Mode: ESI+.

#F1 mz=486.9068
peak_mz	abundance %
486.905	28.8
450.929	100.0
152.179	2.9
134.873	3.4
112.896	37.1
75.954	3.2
Likely inorganic or metal-containing ion. Retention 0.8 min.

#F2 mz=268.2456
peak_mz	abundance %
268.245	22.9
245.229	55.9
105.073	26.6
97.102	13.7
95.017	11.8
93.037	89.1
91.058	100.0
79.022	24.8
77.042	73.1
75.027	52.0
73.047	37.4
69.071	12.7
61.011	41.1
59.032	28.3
Unassigned. Retention 2.6 min.

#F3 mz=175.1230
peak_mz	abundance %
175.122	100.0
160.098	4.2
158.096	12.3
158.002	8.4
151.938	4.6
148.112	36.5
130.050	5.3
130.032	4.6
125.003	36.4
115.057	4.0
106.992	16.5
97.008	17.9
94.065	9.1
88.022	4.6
The ion is C11H15N2+. May be an in-source fragment. Retention 4.5 min.

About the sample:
Source: Mus musculus domesticus
Acquired on: Q Exactive
Material: serum
Data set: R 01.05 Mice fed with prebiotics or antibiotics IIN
